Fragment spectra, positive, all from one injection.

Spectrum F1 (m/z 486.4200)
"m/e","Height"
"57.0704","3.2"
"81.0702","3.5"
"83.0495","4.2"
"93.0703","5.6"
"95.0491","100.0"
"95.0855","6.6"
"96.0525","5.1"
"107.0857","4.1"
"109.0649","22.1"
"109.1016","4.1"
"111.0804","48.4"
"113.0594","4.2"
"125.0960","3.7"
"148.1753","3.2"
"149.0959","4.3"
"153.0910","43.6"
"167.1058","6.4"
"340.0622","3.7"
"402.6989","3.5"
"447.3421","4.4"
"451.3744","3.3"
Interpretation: Low-mass fragments fit 95.0855 C7H11+, 93.0703 C7H9+. No formula scored well. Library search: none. Retention 5.7 min.

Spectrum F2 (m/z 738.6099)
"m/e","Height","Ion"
"55.0547","10.9","C4H7+"
"59.0496","3.4",""
"73.0650","100.0","C4H9O+"
"145.1224","18.6","C8H17O2+"
Interpretation: Ion formula probably C40H84NO10+. Another ion of the same compound would help confirm this. Estimated probability 0.68. Retention 5.7 min.

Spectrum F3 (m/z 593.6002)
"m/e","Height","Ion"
"309.3255","34.9","C20H41N2+"
"310.3089","100.0","C20H40NO+"
"311.3129","18.5",""
"327.3362","23.0","C20H43N2O+"
"328.3408","5.3",""
"593.6003","5.4","C38H77N2O2+ (precursor)"
Interpretation: Likely CCCCCCCCCCCCCCCCCC(=O)NCCNC(=O)CCCCCCCCCCCCCCCCC or a close isomer (C38H76N2O2, [M+H]+). Likely class: Fatty Acyls. Estimated probability 0.75. Retention 5.7 min.
Structure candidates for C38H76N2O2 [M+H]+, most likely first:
  CCCCCCCCCCCCCCCCCC(=O)NCCNC(=O)CCCCCCCCCCCCCCCCC (0.75)
  none of these (0.25)

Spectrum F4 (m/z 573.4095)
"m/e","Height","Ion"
"57.0704","6.9","C4H9+"
"71.0858","7.4","C5H11+"
"81.0701","15.0","C6H9+"
"83.0858","4.6","C6H11+"
"89.0594","5.1",""
"93.0704","4.2","C7H9+"
"95.0493","3.9",""
"95.0855","16.0","C7H11+"
"99.0443","7.8","C5H7O2+"
"109.0648","4.7","C7H9O+"
"109.1009","6.3","C8H13+"
"111.0806","5.4","C7H11O+"
"111.8661","3.9",""
"121.1022","3.7",""
"165.0905","5.4","C10H13O2+"
"183.1007","4.7","C10H15O3+"
"207.1016","7.4","C12H15O3+"
"225.1126","5.1","C12H17O4+"
"302.0161","4.3",""
"317.1720","100.0","C17H26NaO4+"
"370.1084","4.2",""
"449.7255","3.7",""
"491.9076","4.7",""
"573.4128","21.5","C33H58NaO6+ (precursor)"
Interpretation: Likely formula C33H58O6 ([M+Na]+, ion C33H58NaO6+). A better scan would help confirm this. Estimated probability 0.78. Retention 5.8 min.

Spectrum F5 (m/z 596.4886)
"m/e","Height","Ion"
"69.0703","4.4","C5H9+"
"79.0547","6.8","C6H7+"
"81.0701","19.9","C6H9+"
"85.1015","5.1","C6H13+"
"93.0699","33.8","C7H9+"
"95.0857","20.9","C7H11+"
"97.0646","4.1","C6H9O+"
"99.0440","5.2","C5H7O2+"
"101.0597","5.1","C5H9O2+"
"105.0700","5.2","C8H9+"
"107.0853","12.0","C8H11+"
"109.0642","4.3","C7H9O+"
"109.1012","19.1","C8H13+"
"111.0807","5.8","C7H11O+"
"113.0597","4.1","C6H9O2+"
"119.0856","24.4","C9H11+"
"121.1014","5.7",""
"123.0806","4.7",""
"125.0960","5.6",""
"133.1014","6.3",""
"135.0808","3.9",""
"137.0962","100.0","C9H13O+"
"141.0905","4.5","C8H13O2+"
"147.1174","14.4","C11H15+"
"149.0961","17.5","C10H13O+"
"151.1118","14.6","C10H15O+"
"155.1068","51.9","C9H15O2+"
"157.1011","4.3","C12H13+"
"163.1115","5.8","C11H15O+"
"167.1068","7.2","C10H15O2+"
"183.1011","13.7","C10H15O3+"
"195.1014","13.9","C11H15O3+"
"241.1592","4.3","C17H21O+"
"259.1691","6.6","C17H23O2+"
"277.1808","8.1","C17H25O3+"
"311.3143","6.1",""
Interpretation: Likely formula C35H62O6 ([M+NH4]+, ion C35H66NO6+). A better scan would help confirm this. Estimated probability 0.80. Retention 5.8 min.

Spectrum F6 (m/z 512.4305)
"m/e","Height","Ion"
"55.0547","12.6","C4H7+"
"67.0546","4.9","C5H7+"
"71.0495","4.5","C4H7O+"
"79.0544","4.0",""
"81.0699","7.7","C6H9+"
"83.0492","6.7","C5H7O+"
"83.0856","8.8","C6H11+"
"85.0649","32.4","C5H9O+"
"93.0698","4.1","C7H9+"
"95.0854","6.6","C7H11+"
"97.0649","3.3",""
"99.0440","100.0","C5H7O2+"
"100.0473","3.4",""
"101.0597","40.6","C5H9O2+"
"105.0699","10.9","C8H9+"
"107.0855","3.4",""
"113.0597","32.1","C6H9O2+"
"119.0856","8.1","C9H11+"
"125.0597","6.0","C7H9O2+"
"129.0545","15.6","C6H9O3+"
"133.1011","47.4",""
"134.1044","4.4",""
"147.1168","18.3","C11H15+"
"151.1118","8.8","C10H15O+"
"157.1012","13.5","C12H13+"
"165.1274","10.8","C11H17O+"
"175.1118","54.4","C12H15O+"
"176.1154","5.0",""
"193.1223","74.6","C12H17O2+"
"194.1258","7.6",""
"211.1329","82.8","C12H19O3+"
"212.1365","10.3",""
"447.3462","5.0",""
Interpretation: Likely formula C30H54O5 ([M+NH4]+, ion C30H58NO5+). Estimated probability 0.78. Retention 5.8 min.

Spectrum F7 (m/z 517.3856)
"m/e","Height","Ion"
"233.1149","100.0","C12H18NaO3+"
"234.1181","11.2",""
"363.1721","3.7",""
"517.3854","20.0","C30H54NaO5+ (precursor)"
Interpretation: Likely formula C30H54O5 ([M+Na]+, ion C30H54NaO5+). Another ion of the same compound would help confirm this. Estimated probability 0.72. Retention 5.8 min.

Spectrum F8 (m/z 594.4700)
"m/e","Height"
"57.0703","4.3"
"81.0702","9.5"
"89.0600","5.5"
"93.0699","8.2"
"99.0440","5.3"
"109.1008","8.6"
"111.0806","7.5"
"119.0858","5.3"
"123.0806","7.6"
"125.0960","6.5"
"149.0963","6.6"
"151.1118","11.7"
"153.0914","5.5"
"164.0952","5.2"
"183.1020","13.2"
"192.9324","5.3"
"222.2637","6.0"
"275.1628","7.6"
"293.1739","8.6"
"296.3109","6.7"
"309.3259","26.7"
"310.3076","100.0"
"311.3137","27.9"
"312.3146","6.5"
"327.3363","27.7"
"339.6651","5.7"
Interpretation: The ion is C35H64NO6+. A better scan would help confirm this. Retention 5.8 min.

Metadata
Sample origin: Homo sapiens
Instrument: Q Exactive
Study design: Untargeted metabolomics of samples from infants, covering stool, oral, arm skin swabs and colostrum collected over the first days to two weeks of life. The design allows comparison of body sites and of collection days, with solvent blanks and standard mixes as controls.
This injection: material: oral cavity swab; extract: ethanol-water (9:1); time: day 2; method: C18 reverse phase, positive ESI, Q Exactive
Keywords: SEED, untargeted metabolomics, fecal
